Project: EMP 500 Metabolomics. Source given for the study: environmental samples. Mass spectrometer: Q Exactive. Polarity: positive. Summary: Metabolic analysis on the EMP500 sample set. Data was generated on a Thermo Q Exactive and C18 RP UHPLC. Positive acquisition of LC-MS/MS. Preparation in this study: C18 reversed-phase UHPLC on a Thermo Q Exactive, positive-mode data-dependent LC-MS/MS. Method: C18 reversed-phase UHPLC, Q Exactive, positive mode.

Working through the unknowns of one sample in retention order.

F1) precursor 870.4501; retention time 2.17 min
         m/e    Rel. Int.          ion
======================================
     70.0654          100     C4H8N+
     72.0811           43    C4H10N+
     84.0446            6    C4H6NO+
     84.0810           13    C5H10N+
     86.0965           61    C5H12N+
     87.0999            4
    101.0709            8   C4H9N2O+
    102.0548           12   C4H8NO2+
    120.0809            5    C8H10N+
    129.1023           18  C6H13N2O+
    143.1178            6  C7H15N2O+
    169.0611            7  C7H9N2O3+
    169.1338           12  C9H17N2O+
    185.0921           13 C8H13N2O3+
    186.0871            7 C7H12N3O3+
    197.1288           15 C10H17N2O2+
    213.0871           36
    215.1396            7 C10H19N2O3+
    228.1353            6 C10H18N3O3+
    240.1331            5
    269.1244           13
    270.1080           15
    272.1601           17
    285.1541            4
    287.1348           19
    368.1958            6
    398.1661           27
    497.2357            6
Assignment: C38H64N9O14+; most likely C38H63N9O14 as [M+H]+. No structure assigned. A better scan would help confirm this. (p = 0.70)

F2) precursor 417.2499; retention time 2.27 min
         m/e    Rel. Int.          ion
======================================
     56.0502            2
     69.0703            3
     70.0655           46     C4H8N+
     72.0811           36    C4H10N+
     73.0288            3
     74.0602            3
     81.0703            2
     84.0446            4
     84.0810           18    C5H10N+
     86.0966          100    C5H12N+
     87.0997            3
     89.0600           10
    102.0551            3
    110.0715           10    C5H8N3+
    120.0812           15    C8H10N+
    129.1022           20  C6H13N2O+
    133.0861            4
    141.1028           10  C7H13N2O+
    146.0610            3
    159.0924            7  C10H11N2+
    161.0968            3
    183.1497            3
    185.1652           39 C10H21N2O+
    187.1443            4 C9H19N2O2+
    188.0710           23 C11H10NO2+
    205.0972           14 C11H13N2O2+
    213.1601           13 C11H21N2O2+
    279.1339            3
Assignment: [M+H]+ of C22H32N4O4; a weak lead is CCC(C)C(N)C(=O)NC(C(=O)NC(Cc1c[nH]c2ccccc12)C(=O)O)C(C)C or something close to it. Class: Polypeptides. (p = 0.53).
Chance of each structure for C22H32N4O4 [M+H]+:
  CCC(C)C(N)C(=O)NC(C(=O)NC(Cc1c[nH]c2ccccc12)C(=O)O)C(C)C: 0.15
  CCC(C)C(NC(=O)C(N)C(C)C)C(=O)NC(Cc1c[nH]c2ccccc12)C(=O)O: 0.08
  CC(C)CC(N)C(=O)NC(C(=O)NC(Cc1c[nH]c2ccccc12)C(=O)O)C(C)C: 0.08
  not listed: 0.69

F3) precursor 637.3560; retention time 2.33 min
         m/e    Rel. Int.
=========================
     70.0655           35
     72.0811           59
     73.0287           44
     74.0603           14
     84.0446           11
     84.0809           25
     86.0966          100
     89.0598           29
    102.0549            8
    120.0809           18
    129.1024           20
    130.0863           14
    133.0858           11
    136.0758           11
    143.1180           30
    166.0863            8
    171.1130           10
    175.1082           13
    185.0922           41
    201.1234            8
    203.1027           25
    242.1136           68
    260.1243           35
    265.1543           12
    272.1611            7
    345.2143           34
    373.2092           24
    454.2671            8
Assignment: By mass alone: 120.0809 C8H10N+, 102.0549 C4H8NO2+, 89.0598 C4H9O2+, 86.0966 C5H12N+, 84.0809 C5H10N+, 84.0446 C4H6NO+, 74.0603 C3H8NO+, 73.0287 C3H5O2+, 72.0811 C4H10N+, 70.0655 C4H8N+. No formula scored well. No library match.

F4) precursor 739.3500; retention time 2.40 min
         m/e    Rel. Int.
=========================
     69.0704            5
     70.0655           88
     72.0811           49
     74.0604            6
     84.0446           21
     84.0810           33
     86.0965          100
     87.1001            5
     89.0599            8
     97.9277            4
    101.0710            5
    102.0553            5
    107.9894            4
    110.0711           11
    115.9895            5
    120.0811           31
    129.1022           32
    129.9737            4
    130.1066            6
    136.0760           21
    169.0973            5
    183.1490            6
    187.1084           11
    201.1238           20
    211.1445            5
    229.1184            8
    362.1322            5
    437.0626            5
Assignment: By mass alone: 120.0811 C8H10N+, 101.0710 C4H9N2O+, 89.0599 C4H9O2+, 86.0965 C5H12N+, 84.0810 C5H10N+, 84.0446 C4H6NO+, 74.0604 C3H8NO+, 72.0811 C4H10N+, 70.0655 C4H8N+, 69.0704 C5H9+. No formula scored well. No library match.

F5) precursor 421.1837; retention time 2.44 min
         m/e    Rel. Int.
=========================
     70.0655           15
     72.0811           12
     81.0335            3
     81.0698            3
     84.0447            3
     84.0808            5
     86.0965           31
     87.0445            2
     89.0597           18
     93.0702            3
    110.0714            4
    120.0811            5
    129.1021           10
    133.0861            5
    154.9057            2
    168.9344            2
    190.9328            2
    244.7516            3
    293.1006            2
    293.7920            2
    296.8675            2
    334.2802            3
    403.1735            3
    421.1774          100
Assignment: Losses from the precursor: H2O to 403.1735. By mass alone: 120.0811 C8H10N+, 93.0702 C7H9+, 89.0597 C4H9O2+, 87.0445 C4H7O2+, 86.0965 C5H12N+, 84.0808 C5H10N+, 84.0447 C4H6NO+, 81.0698 C6H9+, 72.0811 C4H10N+, 70.0655 C4H8N+. Candidate ion formulas, none certain: C17H29N2O10+ 0.17. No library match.

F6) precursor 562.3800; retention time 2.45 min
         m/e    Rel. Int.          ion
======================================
     51.0230            4
     57.0343            4     C3H5O+
     70.0654           66
     72.0812           49
     73.0289            7    C3H5O2+
     74.0608           11
     84.0452           19
     84.0810           36
     86.0965          100
     87.0446           10    C4H7O2+
     89.0598           49    C4H9O2+
    110.0716           10
    120.0816           25
    129.1026           40
    133.0860           36   C6H13O3+
    136.0763            7
    159.0925            6
    173.1299            6
    215.1398            8
    304.3324            5
    403.7981            5
    410.1031            5
    503.1635            5
Assignment: The ion is C25H56NO12+. Class: Organooxygen compounds. A better scan would help confirm this. (p = 0.97)

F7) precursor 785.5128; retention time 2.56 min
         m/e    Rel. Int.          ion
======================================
     70.0655           17     C4H8N+
     72.0814           16    C4H10N+
     84.0812           11    C5H10N+
     86.0966          100    C5H12N+
     87.1001            4
    120.0813            5    C8H10N+
    129.1028           10  C6H13N2O+
    143.1185           16  C7H15N2O+
    171.1137            9 C8H15N2O2+
    173.1295           15 C8H17N2O2+
    183.1147            4
    185.1653            5 C10H21N2O+
    189.1238            6 C8H17N2O3+
    199.1808           35 C11H23N2O+
    201.1243           16 C9H17N2O3+
    227.1759           19 C12H23N2O2+
    254.1493           20 C12H20N3O3+
    272.1614            5
    284.1963           23 C14H26N3O3+
    296.1963            4
    314.2095            4
    353.2199           11
    367.2360            6
    369.2878            6
    371.2296            9
    466.3035            5
    484.3168           10 C23H42N5O6+
    579.3858            4
Assignment: [M+H]+ of C37H68N8O10; a weak lead is CCC(C)C(N)C(=O)NC(CC(C)C)C(=O)NCC(=O)NC(CO)C(=O)NC(C(=O)NC(C(=O)NC(CC(C)C)C(=O)NCC(=O)O)C(C)CC)C(C)CC or something close to it. (p = 0.50)

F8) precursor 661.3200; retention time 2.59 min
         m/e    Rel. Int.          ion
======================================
     70.0655           91     C4H8N+
     72.0810           47    C4H10N+
     74.0608            8    C3H8NO+
     84.0441            7    C4H6NO+
     84.0810           28    C5H10N+
     86.0965          100    C5H12N+
     90.0201            6
    110.0711            7    C5H8N3+
    120.0811           27    C8H10N+
    129.1021           39  C6H13N2O+
    152.1736            7
    159.0917           12  C10H11N2+
    200.1068            7  C13H14NO+
    215.1397           10
    302.2053            8 C12H29N3NaO4+
    333.0609           13
Assignment: Tentative composition C34H46N4NaO8+. Another ion of the same compound would help confirm this. (p = 0.55)

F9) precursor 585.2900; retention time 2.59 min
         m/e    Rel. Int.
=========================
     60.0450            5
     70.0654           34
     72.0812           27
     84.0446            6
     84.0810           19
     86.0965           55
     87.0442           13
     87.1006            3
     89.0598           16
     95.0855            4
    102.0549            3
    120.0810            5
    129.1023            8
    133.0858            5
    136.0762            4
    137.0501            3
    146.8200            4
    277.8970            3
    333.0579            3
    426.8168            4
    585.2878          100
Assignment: By mass alone: 120.0810 C8H10N+, 102.0549 C4H8NO2+, 95.0855 C7H11+, 89.0598 C4H9O2+, 87.0442 C4H7O2+, 86.0965 C5H12N+, 84.0810 C5H10N+, 84.0446 C4H6NO+, 72.0812 C4H10N+, 70.0654 C4H8N+, 60.0450 C2H6NO+. No formula scored well. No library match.

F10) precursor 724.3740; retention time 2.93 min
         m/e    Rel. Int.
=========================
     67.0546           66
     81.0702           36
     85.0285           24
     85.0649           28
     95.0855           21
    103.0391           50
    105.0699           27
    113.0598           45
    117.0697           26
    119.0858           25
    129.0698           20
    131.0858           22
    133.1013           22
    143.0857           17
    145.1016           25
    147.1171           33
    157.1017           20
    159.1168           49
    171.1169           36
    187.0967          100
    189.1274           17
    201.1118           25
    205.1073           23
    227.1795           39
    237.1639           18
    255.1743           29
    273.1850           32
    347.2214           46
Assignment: By mass alone: 171.1169 C13H15+, 159.1168 C12H15+, 157.1017 C12H13+, 147.1171 C11H15+, 145.1016 C11H13+, 143.0857 C11H11+, 133.1013 C10H13+, 131.0858 C10H11+, 129.0698 C10H9+, 119.0858 C9H11+, 117.0697 C9H9+, 105.0699 C8H9+, 103.0391 C4H7O3+, 95.0855 C7H11+, 85.0285 C4H5O2+, 81.0702 C6H9+, 67.0546 C5H7+. Candidate ion formulas, none certain: C33H58NO16+ 0.33. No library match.

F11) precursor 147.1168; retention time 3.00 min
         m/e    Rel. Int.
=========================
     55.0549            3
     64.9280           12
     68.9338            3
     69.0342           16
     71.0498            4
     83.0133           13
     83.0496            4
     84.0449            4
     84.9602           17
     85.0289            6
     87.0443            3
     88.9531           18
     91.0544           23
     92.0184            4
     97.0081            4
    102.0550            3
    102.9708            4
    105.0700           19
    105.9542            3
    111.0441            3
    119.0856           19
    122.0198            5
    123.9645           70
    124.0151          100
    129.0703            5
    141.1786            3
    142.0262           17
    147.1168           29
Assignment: The ion is C11H15+. A better scan would help confirm this. Some main peaks are unassigned, so the spectrum may be mixed.

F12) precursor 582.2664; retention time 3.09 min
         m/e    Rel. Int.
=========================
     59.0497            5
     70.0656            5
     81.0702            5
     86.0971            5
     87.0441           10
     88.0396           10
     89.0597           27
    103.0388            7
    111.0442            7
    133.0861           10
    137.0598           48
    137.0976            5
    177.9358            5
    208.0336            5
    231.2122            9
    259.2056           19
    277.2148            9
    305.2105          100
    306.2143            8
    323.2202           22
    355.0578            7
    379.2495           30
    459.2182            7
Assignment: By mass alone: 103.0388 C4H7O3+, 89.0597 C4H9O2+, 88.0396 C3H6NO2+, 87.0441 C4H7O2+, 86.0971 C5H12N+, 70.0656 C4H8N+. No formula scored well. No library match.

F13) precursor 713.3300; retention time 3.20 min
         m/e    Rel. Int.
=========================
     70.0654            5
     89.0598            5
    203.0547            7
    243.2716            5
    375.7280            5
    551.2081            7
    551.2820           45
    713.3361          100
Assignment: Losses from the precursor: C6H10O5 to 551.2820. By mass alone: 89.0598 C4H9O2+, 70.0654 C4H8N+. No formula scored well. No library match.

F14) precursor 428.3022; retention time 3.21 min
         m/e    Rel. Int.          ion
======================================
     55.0549            3
     59.0608            2
     67.0545            4
     72.0811            3
     79.0546            5      C6H7+
     81.0701            5      C6H9+
     91.0543            3
     93.0701            5      C7H9+
     95.0857            3
    105.0700           88      C8H9+
    107.0853            2
    109.0650            3
    117.0692            3
    122.0960            3
    135.0810            2
    192.1385           36  C12H18NO+
    232.1700          100 C15H22NO+ (C8H20O5 lost)
    233.1732            3
    304.1900           10
    375.4256            2
Assignment: Tentative composition C23H42NO6+. A better scan would help confirm this. (p = 0.89)

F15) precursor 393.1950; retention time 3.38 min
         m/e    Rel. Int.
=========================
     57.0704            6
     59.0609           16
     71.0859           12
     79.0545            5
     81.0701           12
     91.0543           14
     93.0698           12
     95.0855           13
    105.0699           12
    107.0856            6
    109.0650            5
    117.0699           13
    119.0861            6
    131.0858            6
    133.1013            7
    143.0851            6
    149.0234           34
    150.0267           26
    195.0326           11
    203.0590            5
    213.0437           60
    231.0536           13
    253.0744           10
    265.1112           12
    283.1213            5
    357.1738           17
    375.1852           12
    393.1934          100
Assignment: Losses from the precursor: H2O to 375.1852, 2 H2O to 357.1738. By mass alone: 133.1013 C10H13+, 131.0858 C10H11+, 119.0861 C9H11+, 117.0699 C9H9+, 107.0856 C8H11+, 105.0699 C8H9+, 95.0855 C7H11+, 93.0698 C7H9+, 91.0543 C7H7+, 81.0701 C6H9+, 79.0545 C6H7+, 71.0859 C5H11+, 59.0609 C2H7N2+, 57.0704 C4H9+. No formula scored well. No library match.
